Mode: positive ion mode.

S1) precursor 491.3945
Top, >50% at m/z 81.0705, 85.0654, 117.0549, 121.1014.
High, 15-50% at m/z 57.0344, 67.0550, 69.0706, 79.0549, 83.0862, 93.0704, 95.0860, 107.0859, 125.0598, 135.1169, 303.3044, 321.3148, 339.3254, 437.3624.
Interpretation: Mass differences fit 3 H2O to 437.3624. Candidate ion formulas, none certain: C27H55O7+ (64% of fragment height). If right, neutral C27H54O7, [M+H]+. If C27H55O7+: assigned ions: 437.3624 C27H49O4+, 339.3254 C22H43O2+, 135.1169 C10H15+, 125.0598 C7H9O2+, 121.1014 C9H13+, 117.0549 C5H9O3+, 107.0859 C8H11+, 95.0860 C7H11+, 93.0704 C7H9+, 85.0654 C5H9O+, 83.0862 C6H11+, 81.0705 C6H9+, 79.0549 C6H7+, 69.0706 C5H9+, 67.0550 C5H7+, 57.0344 C3H5O+. Collision energy 27.5.

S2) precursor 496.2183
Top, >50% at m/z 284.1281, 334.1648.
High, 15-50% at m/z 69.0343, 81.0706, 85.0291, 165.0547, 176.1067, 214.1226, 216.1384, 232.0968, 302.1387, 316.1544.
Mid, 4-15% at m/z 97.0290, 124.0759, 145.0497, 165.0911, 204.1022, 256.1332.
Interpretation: [M+H]+ of C24H33NO10; a weak lead is C=CC1C(OC2OC(CO)C(O)C(O)C2O)OC=C(C(=O)OC)C1C=CC1=CN(CCO)CC=C1 or something close to it. Likely class: Prenol lipids. Collision energy 27.5.
Peak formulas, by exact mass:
334.1648: C18H24NO5+ loss of C6H10O5
316.1544: C18H22NO4+ loss of C6H12O6
302.1387: C17H20NO4+ loss of C7H14O6
284.1281: C17H18NO3+
256.1332: C16H18NO2+
232.0968: C13H14NO3+
216.1384: C14H18NO+
214.1226: C14H16NO+
204.1022: C12H14NO2+
176.1067: C11H14NO+
165.0911: C10H13O2+
165.0547: C9H9O3+
145.0497: C6H9O4+
124.0759: C7H10NO+
97.0290: C5H5O2+
85.0291: C4H5O2+
81.0706: C6H9+
69.0343: C4H5O+
Possible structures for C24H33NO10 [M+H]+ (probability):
C=CC1C(OC2OC(CO)C(O)C(O)C2O)OC=C(C(=O)OC)C1C=CC1=CN(CCO)CC=C1: 54%
none of these: 46%

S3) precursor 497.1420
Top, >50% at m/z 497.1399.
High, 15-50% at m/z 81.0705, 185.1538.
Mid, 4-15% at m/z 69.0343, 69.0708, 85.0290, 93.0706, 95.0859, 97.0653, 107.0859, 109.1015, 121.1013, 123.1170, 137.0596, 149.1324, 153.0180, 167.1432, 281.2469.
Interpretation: Low-mass fragments fit 167.1432 C11H19O+, 149.1324 C11H17+, 123.1170 C9H15+, 121.1013 C9H13+, 109.1015 C8H13+, 107.0859 C8H11+, 97.0653 C6H9O+, 95.0859 C7H11+, 85.0290 C4H5O2+, 81.0705 C6H9+. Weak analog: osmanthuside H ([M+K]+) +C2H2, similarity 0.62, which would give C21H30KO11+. Collision energy 27.5.

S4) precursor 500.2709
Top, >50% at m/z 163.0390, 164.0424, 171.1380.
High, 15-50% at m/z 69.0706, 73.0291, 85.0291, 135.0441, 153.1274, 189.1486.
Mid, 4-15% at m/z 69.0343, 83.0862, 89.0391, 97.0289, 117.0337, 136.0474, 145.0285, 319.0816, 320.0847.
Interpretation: Tentative composition C22H38N5O8+. This spectrum alone may not be enough to confirm it. Collision energy 27.5.
Peak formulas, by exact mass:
320.0847: C9H14N5O8+ loss of C13H24
189.1486: C10H21O3+
171.1380: C10H19O2+
163.0390: C9H7O3+
153.1274: C10H17O+
145.0285: C9H5O2+
135.0441: C8H7O2+
117.0337: C8H5O+
97.0289: C5H5O2+
89.0391: C7H5+
85.0291: C4H5O2+
83.0862: C6H11+
73.0291: C3H5O2+
69.0706: C5H9+
69.0343: C4H5O+

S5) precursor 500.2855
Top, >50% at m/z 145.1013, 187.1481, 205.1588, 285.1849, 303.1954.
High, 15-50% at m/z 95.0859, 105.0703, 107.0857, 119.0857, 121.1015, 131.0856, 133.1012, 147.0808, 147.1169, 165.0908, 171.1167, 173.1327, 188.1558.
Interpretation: C25H42NO9+; most likely C25H38O9 as [M+NH4]+. No structure assigned. Collision energy 27.5.
Peak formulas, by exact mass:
303.1954: C19H27O3+ loss of C6H15NO6
205.1588: C14H21O+
188.1558: C14H20+•
187.1481: C14H19+
173.1327: C13H17+
171.1167: C13H15+
165.0908: C10H13O2+
147.1169: C11H15+
147.0808: C10H11O+
145.1013: C11H13+
133.1012: C10H13+
131.0856: C10H11+
121.1015: C9H13+
119.0857: C9H11+
107.0857: C8H11+
105.0703: C8H9+
95.0859: C7H11+

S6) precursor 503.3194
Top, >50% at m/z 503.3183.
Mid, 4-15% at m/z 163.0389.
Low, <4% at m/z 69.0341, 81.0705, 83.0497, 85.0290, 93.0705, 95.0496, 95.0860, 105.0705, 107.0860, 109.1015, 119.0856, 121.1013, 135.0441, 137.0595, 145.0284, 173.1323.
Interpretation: Low-mass fragments fit 173.1323 C13H17+, 121.1013 C9H13+, 119.0856 C9H11+, 109.1015 C8H13+, 107.0860 C8H11+, 105.0705 C8H9+, 95.0860 C7H11+, 95.0496 C6H7O+, 93.0705 C7H9+, 85.0290 C4H5O2+, 83.0497 C5H7O+, 81.0705 C6H9+, 69.0341 C4H5O+. Candidate ion formulas, none certain: C30H47O4S+ (96% of fragment height); C24H48NaO9+ (96% of fragment height). Collision energy 27.5.

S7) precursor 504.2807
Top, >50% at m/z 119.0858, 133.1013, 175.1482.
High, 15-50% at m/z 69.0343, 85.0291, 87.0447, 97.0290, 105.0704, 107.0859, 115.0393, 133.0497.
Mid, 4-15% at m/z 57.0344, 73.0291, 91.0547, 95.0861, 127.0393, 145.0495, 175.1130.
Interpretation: Candidate ion formulas, none certain: C24H42NO10+ (85% of fragment height). If right, neutral C24H38O10, [M+NH4]+. If C24H42NO10+: assigned ions: 175.1482 C13H19+, 175.1130 C12H15O+, 145.0495 C6H9O4+, 133.1013 C10H13+, 133.0497 C5H9O4+, 127.0393 C6H7O3+, 119.0858 C9H11+, 115.0393 C5H7O3+, 107.0859 C8H11+, 105.0704 C8H9+, 97.0290 C5H5O2+, 95.0861 C7H11+, 91.0547 C7H7+, 87.0447 C4H7O2+, 85.0291 C4H5O2+, 73.0291 C3H5O2+, 69.0343 C4H5O+, 57.0344 C3H5O+. Collision energy 27.5.

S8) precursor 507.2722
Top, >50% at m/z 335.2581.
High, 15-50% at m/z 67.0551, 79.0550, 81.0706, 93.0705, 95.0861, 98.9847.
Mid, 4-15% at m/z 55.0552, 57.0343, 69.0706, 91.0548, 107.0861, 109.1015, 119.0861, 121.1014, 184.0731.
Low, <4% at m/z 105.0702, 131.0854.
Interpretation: Probably LPG 18:3, C24H43O9P, as [M+H]+. Collision energy 27.5.
Peak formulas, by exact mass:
335.2581: C21H35O3+ loss of C3H9O6P
121.1014: C9H13+
119.0861: C9H11+
109.1015: C8H13+
107.0861: C8H11+
98.9847: H4O4P+
95.0861: C7H11+
93.0705: C7H9+
91.0548: C7H7+
81.0706: C6H9+
79.0550: C6H7+
69.0706: C5H9+
67.0551: C5H7+
57.0343: C3H5O+
55.0552: C4H7+

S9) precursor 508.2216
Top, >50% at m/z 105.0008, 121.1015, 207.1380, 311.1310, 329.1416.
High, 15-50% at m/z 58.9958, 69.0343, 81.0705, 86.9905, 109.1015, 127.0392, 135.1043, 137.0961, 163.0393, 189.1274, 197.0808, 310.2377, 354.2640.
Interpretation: Low-mass fragments fit 137.0961 C9H13O+, 127.0392 C6H7O3+, 121.1015 C9H13+, 109.1015 C8H13+, 81.0705 C6H9+. Candidate ion formulas, none certain: C22H38NO10S+ (90% of fragment height). Collision energy 27.5.

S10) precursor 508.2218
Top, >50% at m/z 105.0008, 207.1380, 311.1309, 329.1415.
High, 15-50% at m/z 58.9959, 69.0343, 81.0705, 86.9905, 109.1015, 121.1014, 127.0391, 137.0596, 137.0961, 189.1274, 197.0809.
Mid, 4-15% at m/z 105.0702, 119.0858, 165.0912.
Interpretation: Low-mass fragments fit 137.0961 C9H13O+, 127.0391 C6H7O3+, 121.1014 C9H13+, 119.0858 C9H11+, 109.1015 C8H13+, 105.0702 C8H9+. Candidate ion formulas, none certain: C22H38NO10S+ (86% of fragment height). Collision energy 27.5.

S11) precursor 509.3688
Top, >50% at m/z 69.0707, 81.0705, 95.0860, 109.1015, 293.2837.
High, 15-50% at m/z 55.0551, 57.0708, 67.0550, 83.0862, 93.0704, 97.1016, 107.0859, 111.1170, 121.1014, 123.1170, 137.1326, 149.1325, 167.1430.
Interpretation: Tentative composition C26H53O9+. Collision energy 27.5.
Peak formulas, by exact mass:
167.1430: C11H19O+
149.1325: C11H17+
137.1326: C10H17+
123.1170: C9H15+
121.1014: C9H13+
111.1170: C8H15+
109.1015: C8H13+
107.0859: C8H11+
97.1016: C7H13+
95.0860: C7H11+
93.0704: C7H9+
83.0862: C6H11+
81.0705: C6H9+
69.0707: C5H9+
67.0550: C5H7+
57.0708: C4H9+
55.0551: C4H7+

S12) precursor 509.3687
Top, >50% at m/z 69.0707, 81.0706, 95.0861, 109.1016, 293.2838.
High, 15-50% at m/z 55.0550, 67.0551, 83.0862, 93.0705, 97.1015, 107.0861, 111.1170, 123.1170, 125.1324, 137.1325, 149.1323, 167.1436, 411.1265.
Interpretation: Tentative composition C26H53O9+. Collision energy 27.5.
Peak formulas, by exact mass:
167.1436: C11H19O+
149.1323: C11H17+
137.1325: C10H17+
125.1324: C9H17+
123.1170: C9H15+
111.1170: C8H15+
109.1016: C8H13+
107.0861: C8H11+
97.1015: C7H13+
95.0861: C7H11+
93.0705: C7H9+
83.0862: C6H11+
81.0706: C6H9+
69.0707: C5H9+
67.0551: C5H7+
55.0550: C4H7+

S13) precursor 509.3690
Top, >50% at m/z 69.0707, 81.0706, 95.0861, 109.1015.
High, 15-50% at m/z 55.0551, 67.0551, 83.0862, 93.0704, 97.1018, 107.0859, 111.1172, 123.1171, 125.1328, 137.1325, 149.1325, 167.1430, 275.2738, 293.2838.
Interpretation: Tentative composition C26H53O9+. Collision energy 27.5.
Peak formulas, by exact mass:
275.2738: C20H35+
167.1430: C11H19O+
149.1325: C11H17+
137.1325: C10H17+
125.1328: C9H17+
123.1171: C9H15+
111.1172: C8H15+
109.1015: C8H13+
107.0859: C8H11+
97.1018: C7H13+
95.0861: C7H11+
93.0704: C7H9+
83.0862: C6H11+
81.0706: C6H9+
69.0707: C5H9+
67.0551: C5H7+
55.0551: C4H7+

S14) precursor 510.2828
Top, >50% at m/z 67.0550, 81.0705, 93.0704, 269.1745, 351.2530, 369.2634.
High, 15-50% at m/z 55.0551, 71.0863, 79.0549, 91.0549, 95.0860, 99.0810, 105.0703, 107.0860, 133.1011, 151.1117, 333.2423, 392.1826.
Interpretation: Mass differences fit C2H8NO4P to 369.2634. Low-mass fragments fit 151.1117 C10H15O+, 133.1011 C10H13+, 107.0860 C8H11+, 105.0703 C8H9+, 99.0810 C6H11O+, 95.0860 C7H11+, 93.0704 C7H9+, 91.0549 C7H7+, 81.0705 C6H9+. Collision energy 27.5.

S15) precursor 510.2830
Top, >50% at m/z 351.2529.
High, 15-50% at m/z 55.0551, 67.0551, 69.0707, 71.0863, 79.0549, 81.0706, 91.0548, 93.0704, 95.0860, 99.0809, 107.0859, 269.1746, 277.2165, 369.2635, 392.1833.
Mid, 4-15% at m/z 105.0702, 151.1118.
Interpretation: Mass differences fit C2H8NO4P to 369.2635. Low-mass fragments fit 151.1118 C10H15O+, 107.0859 C8H11+, 105.0702 C8H9+, 99.0809 C6H11O+, 95.0860 C7H11+, 93.0704 C7H9+, 91.0548 C7H7+. Collision energy 27.5.
